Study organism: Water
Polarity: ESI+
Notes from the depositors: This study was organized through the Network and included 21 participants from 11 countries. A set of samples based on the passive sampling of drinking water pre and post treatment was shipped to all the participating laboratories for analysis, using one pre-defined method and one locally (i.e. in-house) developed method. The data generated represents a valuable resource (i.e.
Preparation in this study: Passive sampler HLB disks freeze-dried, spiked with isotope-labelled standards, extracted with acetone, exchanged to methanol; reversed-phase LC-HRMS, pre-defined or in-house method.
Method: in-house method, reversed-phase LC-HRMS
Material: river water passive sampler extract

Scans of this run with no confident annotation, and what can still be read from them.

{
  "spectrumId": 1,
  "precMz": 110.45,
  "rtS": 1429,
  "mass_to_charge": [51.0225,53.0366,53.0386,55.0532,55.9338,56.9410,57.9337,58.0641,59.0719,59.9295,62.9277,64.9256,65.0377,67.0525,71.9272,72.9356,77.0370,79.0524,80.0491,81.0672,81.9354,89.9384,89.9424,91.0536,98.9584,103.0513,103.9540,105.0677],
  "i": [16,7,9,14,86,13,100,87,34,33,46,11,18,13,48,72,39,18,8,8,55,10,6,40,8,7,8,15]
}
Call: No confident match or formula.

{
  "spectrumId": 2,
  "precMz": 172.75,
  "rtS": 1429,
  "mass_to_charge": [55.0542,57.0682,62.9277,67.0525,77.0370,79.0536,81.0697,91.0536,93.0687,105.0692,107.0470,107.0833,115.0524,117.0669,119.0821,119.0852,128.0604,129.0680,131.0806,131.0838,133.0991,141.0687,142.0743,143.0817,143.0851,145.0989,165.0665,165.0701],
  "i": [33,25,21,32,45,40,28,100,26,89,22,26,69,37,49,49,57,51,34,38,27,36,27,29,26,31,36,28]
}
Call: No confident match or formula.

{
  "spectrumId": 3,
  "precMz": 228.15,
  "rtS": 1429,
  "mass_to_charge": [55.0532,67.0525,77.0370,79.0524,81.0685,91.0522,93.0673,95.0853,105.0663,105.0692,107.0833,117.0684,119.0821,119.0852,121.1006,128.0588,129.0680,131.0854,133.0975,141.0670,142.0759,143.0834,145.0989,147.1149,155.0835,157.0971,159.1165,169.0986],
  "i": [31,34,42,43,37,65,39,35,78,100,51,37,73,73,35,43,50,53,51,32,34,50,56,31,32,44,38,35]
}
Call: Fragments with one fitting formula: 159.1165 C12H15+, 119.0852 C9H11+, 95.0853 C7H11+.

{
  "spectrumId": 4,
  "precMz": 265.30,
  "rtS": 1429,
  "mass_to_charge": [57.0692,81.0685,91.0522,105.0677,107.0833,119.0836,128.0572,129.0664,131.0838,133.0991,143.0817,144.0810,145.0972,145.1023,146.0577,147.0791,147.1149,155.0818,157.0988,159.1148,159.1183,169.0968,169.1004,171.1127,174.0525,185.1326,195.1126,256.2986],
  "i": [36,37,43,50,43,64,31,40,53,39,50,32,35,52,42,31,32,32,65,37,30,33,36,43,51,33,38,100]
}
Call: Unknown.

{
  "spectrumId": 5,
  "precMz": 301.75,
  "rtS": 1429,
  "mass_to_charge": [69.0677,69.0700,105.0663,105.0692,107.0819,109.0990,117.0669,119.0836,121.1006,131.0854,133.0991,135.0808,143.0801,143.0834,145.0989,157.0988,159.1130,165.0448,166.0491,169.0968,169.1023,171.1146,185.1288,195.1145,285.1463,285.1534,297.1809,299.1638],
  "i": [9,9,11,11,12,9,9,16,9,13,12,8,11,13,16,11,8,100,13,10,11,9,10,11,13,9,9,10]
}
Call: Fragments with one fitting formula: 69.0700 C5H9+.

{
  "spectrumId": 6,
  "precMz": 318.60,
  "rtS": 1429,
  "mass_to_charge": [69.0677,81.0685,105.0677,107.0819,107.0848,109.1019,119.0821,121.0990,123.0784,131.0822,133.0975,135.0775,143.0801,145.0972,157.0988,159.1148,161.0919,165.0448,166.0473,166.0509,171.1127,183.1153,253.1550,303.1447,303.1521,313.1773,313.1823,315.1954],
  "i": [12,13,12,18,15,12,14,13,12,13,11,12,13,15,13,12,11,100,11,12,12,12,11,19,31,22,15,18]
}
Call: Fragments with one fitting formula: 107.0819 C3H11N2O2+.

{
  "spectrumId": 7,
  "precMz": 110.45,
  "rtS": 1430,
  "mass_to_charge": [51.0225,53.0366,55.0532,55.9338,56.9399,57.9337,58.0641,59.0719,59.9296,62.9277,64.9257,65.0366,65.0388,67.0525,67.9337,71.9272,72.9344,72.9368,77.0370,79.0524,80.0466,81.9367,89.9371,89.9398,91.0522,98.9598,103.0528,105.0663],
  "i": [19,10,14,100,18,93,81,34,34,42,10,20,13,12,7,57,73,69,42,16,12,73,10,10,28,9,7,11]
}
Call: Not annotated.

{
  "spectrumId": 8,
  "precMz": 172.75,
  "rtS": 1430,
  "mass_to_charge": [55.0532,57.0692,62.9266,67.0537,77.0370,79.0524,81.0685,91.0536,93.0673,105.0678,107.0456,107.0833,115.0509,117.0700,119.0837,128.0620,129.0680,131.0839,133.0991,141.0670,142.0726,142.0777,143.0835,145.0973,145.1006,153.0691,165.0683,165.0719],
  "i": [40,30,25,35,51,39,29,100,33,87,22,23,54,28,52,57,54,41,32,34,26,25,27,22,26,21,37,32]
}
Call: Unassigned.

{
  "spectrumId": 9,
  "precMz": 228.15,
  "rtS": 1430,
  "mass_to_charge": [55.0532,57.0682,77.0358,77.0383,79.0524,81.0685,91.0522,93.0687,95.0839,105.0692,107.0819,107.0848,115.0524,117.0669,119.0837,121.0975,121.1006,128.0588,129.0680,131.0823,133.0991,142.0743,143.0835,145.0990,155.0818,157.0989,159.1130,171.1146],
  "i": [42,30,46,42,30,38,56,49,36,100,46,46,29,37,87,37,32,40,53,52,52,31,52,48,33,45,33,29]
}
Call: Fragments with one fitting formula: 121.0975 C4H13N2O2+, 107.0819 C3H11N2O2+, 77.0383 C6H5+.

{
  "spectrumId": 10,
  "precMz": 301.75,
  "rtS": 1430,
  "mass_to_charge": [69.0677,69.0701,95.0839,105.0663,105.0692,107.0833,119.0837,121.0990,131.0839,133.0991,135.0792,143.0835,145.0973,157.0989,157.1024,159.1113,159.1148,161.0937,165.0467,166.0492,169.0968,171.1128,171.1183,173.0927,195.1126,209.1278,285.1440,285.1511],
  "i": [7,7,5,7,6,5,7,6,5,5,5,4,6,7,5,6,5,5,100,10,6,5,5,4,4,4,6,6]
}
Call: Fragments with one fitting formula: 69.0701 C5H9+.

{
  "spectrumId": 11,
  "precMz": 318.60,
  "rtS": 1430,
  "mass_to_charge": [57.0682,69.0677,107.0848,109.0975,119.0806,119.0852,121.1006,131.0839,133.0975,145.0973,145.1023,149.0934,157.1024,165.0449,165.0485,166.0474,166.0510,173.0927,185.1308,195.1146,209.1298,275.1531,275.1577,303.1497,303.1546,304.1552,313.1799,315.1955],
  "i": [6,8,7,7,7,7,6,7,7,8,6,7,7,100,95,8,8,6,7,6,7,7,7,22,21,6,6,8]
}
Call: No confident match or formula.

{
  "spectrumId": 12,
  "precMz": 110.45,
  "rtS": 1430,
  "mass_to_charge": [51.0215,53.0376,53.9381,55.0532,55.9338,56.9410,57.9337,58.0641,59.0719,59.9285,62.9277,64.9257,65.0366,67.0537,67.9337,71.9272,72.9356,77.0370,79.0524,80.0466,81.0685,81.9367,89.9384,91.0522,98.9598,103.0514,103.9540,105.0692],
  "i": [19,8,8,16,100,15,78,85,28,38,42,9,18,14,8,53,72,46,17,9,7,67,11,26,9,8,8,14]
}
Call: Unassigned.

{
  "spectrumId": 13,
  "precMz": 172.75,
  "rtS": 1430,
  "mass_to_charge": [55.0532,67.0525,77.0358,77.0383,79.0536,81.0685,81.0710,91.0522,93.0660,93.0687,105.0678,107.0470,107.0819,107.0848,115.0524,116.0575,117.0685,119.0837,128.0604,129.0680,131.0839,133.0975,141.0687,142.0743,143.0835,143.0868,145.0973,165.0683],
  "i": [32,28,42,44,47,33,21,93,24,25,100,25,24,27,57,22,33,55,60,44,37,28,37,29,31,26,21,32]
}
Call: Not annotated.

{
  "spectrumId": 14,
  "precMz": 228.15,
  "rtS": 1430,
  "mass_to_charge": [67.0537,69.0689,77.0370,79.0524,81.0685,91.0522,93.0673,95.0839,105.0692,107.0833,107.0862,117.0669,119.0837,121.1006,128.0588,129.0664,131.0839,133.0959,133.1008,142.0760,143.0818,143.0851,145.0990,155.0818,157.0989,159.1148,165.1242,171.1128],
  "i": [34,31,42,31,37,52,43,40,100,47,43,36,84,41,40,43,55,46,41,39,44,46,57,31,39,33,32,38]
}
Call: No annotation.

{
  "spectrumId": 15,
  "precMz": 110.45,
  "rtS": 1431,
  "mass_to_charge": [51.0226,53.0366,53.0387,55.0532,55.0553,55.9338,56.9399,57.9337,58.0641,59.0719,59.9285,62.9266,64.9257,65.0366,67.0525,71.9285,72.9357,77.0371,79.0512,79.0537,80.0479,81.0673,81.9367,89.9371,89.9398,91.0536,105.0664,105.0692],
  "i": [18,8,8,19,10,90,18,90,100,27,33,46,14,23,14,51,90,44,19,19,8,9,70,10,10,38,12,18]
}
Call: No confident match or formula.
